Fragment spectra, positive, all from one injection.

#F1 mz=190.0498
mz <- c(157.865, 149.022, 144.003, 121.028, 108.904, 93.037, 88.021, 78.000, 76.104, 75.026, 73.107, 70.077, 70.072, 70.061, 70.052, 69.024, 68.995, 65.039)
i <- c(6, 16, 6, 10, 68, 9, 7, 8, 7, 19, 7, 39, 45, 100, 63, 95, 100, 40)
Best ion formula, uncertain: C10H8NO3+. This spectrum alone may not be enough to confirm it. Much of the strong signal is not assigned to this ion.

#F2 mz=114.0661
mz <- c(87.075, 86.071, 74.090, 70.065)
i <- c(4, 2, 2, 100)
Likely formula C4H7N3O ([M+H]+, ion C4H8N3O+).

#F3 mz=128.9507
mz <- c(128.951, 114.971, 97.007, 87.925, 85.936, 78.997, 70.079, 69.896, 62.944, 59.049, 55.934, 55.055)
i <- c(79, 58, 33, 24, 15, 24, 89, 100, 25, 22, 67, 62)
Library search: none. No formula scored well.

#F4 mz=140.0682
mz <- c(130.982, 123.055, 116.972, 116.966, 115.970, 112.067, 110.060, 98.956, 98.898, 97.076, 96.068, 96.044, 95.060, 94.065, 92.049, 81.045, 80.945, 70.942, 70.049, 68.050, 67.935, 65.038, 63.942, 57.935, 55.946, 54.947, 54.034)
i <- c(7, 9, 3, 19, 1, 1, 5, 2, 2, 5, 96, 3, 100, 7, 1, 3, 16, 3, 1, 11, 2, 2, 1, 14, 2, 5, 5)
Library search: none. No formula scored well. Low-mass fragments fit 95.060 C5H7N2+, 68.050 C4H6N+.

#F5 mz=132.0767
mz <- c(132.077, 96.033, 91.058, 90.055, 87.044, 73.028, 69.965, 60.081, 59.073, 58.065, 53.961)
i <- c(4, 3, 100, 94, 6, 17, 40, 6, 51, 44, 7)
Ion formula C4H10N3O2+; adduct and structure open. Likely class: Carboxylic acids and derivatives.
Peaks: 58.065 C3H8N+; 60.081 C3H10N+; 73.028 C3H5O2+; 90.055 C3H8NO2+; 132.077 precursor

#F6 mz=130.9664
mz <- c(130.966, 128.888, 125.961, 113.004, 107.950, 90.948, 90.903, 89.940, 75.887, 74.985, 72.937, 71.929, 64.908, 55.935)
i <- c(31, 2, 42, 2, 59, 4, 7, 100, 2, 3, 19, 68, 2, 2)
Reads as inorganic or metal-containing ion.

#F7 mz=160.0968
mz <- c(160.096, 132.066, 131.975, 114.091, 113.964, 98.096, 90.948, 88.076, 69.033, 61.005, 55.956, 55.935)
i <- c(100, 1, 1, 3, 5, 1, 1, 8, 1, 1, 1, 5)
Likely formula C7H13NO3 ([M+H]+, ion C7H14NO3+).
Peaks: 69.033 C4H5O+; 88.076 C4H10NO+; 98.096 C6H12N+; 114.091 C6H12NO+; 132.066 C5H10NO3+; 160.096 precursor

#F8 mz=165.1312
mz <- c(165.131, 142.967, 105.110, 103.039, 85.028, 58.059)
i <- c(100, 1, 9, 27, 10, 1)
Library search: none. No formula scored well. Neutral losses: C2H4O2 to 105.110.

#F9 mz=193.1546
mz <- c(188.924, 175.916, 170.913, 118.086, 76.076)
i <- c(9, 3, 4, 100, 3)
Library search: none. Formula candidates: C8H21N2O3+ 0.37. Low-mass fragments fit 118.086 C5H12NO2+.

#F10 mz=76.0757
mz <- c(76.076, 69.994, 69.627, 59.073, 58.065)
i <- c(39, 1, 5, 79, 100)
Likely Trimethylamine N-oxide, C[N+](C)(C)[O-] (C3H9NO, [M+H]+). Likely class: Organonitrogen compounds.
Peaks: 58.065 C3H8N+; 76.076 precursor
Candidates for C3H9NO [M+H]+, with the chance of each: Trimethylamine N-oxide, C[N+](C)(C)[O-] 0.77; something else 0.23

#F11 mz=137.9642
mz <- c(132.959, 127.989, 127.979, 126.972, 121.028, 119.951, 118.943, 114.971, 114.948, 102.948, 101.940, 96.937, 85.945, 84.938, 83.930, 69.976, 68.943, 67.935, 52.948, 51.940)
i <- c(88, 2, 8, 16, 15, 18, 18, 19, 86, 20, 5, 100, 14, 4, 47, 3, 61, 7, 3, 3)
Reads as inorganic or metal-containing ion.

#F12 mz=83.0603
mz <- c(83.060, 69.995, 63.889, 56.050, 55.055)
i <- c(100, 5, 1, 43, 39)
Likely formula C4H6N2 ([M+H]+, ion C4H7N2+).

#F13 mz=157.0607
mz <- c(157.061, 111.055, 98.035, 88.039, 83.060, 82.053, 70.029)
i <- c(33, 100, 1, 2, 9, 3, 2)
Likely O=C(O)C(O)Cc1c[nH]cn1 (C6H8N2O3, [M+H]+). Likely class: Azoles.
Peaks: 83.060 C4H7N2+; 111.055 C5H7N2O+; 157.061 precursor
Candidates for C6H8N2O3 [M+H]+, with the chance of each: O=C(O)C(O)Cc1c[nH]cn1 0.80; something else 0.20

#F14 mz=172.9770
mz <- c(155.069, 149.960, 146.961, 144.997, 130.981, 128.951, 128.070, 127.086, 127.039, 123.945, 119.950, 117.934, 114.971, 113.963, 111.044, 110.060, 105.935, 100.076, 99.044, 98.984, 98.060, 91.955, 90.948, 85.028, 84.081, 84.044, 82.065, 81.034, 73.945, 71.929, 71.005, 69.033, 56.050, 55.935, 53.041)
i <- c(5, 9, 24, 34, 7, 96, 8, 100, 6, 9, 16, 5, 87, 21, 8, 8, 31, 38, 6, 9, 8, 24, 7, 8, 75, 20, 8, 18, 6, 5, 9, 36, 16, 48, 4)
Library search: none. No formula scored well.

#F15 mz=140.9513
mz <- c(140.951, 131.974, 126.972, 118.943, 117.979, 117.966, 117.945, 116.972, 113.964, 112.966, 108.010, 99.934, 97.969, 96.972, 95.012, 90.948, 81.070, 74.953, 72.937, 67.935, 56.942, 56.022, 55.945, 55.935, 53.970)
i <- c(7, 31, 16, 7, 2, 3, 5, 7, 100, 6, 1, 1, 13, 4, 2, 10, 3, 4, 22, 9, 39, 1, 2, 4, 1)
Reads as inorganic or metal-containing ion.

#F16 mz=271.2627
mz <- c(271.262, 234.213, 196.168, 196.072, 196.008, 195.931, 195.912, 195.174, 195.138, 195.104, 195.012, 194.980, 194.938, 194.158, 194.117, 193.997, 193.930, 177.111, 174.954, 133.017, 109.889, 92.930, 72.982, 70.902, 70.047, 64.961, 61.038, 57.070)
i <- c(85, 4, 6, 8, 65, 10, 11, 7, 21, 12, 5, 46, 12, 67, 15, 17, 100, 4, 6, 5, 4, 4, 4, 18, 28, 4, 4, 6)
Best ion formula, uncertain: C17H35O2+. Much of the strong signal is not assigned to this ion.
